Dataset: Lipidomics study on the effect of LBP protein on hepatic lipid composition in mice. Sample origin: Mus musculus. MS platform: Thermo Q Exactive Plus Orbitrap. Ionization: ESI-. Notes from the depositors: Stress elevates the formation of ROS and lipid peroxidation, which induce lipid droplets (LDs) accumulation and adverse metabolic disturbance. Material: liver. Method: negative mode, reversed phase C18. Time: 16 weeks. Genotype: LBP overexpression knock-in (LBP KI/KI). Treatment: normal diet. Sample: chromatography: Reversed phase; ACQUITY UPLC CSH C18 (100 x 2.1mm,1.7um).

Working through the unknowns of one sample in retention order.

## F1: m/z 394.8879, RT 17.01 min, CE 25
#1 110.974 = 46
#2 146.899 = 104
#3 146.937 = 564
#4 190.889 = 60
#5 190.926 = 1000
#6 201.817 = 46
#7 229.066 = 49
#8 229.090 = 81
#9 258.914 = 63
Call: Reads as inorganic or metal-containing ion.

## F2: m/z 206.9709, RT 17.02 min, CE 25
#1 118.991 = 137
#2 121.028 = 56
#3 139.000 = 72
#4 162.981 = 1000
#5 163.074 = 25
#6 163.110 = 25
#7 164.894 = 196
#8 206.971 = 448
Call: Reads as inorganic or metal-containing ion.

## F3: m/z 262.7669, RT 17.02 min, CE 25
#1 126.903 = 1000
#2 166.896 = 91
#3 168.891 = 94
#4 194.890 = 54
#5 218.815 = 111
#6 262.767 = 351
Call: Reads as inorganic or metal-containing ion. The spectrum may be mixed.

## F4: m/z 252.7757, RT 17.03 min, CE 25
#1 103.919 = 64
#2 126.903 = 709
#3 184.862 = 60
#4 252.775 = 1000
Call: Reads as inorganic or metal-containing ion.

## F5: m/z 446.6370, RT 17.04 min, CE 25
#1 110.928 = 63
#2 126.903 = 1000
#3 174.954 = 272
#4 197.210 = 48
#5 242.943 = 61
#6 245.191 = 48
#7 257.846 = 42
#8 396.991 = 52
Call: Reads as inorganic or metal-containing ion. A better scan would help confirm this.

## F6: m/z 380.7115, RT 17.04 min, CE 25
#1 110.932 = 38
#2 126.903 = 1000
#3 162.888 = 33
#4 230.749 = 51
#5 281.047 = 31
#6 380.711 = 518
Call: Reads as inorganic or metal-containing ion.

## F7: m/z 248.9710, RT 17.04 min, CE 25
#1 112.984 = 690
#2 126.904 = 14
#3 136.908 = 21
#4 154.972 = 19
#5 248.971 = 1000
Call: Reads as inorganic or metal-containing ion. The spectrum may be mixed.

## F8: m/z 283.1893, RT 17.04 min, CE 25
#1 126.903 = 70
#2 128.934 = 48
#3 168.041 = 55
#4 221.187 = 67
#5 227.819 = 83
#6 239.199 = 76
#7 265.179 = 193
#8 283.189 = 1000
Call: Tentative composition C16H27O4-.

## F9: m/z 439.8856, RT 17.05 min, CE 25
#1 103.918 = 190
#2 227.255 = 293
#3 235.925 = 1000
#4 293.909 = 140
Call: Reads as inorganic or metal-containing ion.

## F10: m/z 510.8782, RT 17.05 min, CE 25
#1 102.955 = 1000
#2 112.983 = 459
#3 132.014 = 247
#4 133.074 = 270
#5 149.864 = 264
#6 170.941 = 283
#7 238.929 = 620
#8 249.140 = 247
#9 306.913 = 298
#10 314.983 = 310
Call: Reads as inorganic or metal-containing ion.

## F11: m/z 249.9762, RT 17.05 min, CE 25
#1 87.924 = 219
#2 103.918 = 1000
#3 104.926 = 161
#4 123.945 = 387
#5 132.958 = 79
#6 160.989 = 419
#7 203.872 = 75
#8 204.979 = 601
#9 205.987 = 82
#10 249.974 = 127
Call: Reads as inorganic or metal-containing ion.

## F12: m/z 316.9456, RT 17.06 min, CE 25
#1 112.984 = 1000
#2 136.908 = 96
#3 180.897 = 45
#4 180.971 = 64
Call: Reads as inorganic or metal-containing ion.

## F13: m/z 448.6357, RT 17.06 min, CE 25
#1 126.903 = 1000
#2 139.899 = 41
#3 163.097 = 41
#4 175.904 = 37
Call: Reads as inorganic or metal-containing ion.

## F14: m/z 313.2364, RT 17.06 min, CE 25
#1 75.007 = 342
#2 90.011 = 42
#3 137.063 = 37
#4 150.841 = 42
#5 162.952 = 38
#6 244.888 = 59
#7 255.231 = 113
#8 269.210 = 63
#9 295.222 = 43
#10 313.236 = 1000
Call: Tentative composition C18H33O4-.

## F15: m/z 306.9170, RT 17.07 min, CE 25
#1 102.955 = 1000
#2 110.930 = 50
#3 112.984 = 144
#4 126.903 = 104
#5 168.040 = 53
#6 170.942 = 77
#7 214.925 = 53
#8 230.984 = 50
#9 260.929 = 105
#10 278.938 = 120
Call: Reads as inorganic or metal-containing ion.

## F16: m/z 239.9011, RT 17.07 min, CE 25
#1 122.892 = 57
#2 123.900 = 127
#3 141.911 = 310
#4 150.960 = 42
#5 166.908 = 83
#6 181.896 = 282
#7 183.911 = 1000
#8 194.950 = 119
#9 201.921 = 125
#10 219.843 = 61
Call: Reads as inorganic or metal-containing ion.

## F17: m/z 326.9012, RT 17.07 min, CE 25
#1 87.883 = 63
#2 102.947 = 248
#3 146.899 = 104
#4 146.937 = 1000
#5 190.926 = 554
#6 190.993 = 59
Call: Reads as inorganic or metal-containing ion.

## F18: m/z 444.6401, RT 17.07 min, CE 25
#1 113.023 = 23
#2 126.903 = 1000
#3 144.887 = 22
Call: Reads as inorganic or metal-containing ion. A better scan would help confirm this.

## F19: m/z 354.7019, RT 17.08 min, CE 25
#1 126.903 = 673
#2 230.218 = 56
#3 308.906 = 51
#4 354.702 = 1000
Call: Reads as inorganic or metal-containing ion. A better scan would help confirm this.

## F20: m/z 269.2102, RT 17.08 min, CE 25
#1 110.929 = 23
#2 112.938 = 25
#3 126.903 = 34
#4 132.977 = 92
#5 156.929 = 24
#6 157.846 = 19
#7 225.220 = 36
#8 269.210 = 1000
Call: Tentative composition C16H29O3-. A better scan would help confirm this.

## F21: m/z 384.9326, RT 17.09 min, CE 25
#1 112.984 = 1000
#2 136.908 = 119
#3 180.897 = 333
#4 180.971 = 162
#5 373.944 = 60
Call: Reads as inorganic or metal-containing ion.

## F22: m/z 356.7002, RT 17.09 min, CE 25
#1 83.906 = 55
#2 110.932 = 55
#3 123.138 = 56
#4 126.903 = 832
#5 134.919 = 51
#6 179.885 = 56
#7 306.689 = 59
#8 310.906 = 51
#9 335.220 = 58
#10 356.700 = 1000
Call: Reads as inorganic or metal-containing ion.

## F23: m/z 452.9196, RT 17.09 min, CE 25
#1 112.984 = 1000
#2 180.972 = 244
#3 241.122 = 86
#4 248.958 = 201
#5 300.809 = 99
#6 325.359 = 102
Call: Reads as inorganic or metal-containing ion.

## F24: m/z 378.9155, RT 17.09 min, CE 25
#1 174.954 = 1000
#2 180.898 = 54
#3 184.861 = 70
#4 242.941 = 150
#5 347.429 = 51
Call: Reads as inorganic or metal-containing ion. The spectrum may be mixed.

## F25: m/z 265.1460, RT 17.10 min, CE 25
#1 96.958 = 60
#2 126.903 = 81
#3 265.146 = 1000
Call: Tentative composition C12H25O4S-.

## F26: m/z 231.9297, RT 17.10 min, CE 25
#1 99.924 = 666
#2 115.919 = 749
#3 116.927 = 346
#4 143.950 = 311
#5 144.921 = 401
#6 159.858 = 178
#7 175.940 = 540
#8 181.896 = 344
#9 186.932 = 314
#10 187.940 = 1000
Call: Reads as inorganic or metal-containing ion.

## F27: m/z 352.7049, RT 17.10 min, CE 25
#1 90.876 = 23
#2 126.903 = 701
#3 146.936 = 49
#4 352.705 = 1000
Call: Reads as inorganic or metal-containing ion. A better scan would help confirm this.

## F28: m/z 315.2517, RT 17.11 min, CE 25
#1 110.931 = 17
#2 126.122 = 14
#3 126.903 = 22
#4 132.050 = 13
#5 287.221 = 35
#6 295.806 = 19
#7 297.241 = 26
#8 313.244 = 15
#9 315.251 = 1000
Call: Tentative composition C18H35O4-.

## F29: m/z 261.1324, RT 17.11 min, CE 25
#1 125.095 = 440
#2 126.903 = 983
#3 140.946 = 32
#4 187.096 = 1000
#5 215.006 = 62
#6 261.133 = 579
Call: Tentative composition C12H21O6-. A better scan would help confirm this.
Peaks:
  m/z 125.095 C8H13O-
  m/z 187.096 C9H15O4- (loss of C3H6O2)
  m/z 261.133 C12H21O6- precursor

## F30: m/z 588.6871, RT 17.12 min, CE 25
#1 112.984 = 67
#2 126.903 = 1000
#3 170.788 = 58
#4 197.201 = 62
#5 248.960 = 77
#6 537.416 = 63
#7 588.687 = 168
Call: Reads as inorganic or metal-containing ion.

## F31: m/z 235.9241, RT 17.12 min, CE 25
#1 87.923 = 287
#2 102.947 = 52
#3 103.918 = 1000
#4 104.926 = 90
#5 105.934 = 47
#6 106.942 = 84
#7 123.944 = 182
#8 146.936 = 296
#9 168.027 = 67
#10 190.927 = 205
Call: Reads as inorganic or metal-containing ion.

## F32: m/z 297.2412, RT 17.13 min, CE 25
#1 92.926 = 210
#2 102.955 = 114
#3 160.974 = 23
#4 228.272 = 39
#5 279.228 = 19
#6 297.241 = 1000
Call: Reads as inorganic or metal-containing ion.

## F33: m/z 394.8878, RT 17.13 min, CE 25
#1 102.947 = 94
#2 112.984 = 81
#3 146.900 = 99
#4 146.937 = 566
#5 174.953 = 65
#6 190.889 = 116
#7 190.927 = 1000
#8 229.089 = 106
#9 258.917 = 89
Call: Reads as inorganic or metal-containing ion.

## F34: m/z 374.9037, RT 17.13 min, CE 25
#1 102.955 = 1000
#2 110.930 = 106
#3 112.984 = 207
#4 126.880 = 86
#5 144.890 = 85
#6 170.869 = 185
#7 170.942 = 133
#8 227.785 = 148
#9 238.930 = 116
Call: Likely salt cluster ion: C5H5O10ClNa5-. A better scan would help confirm this.
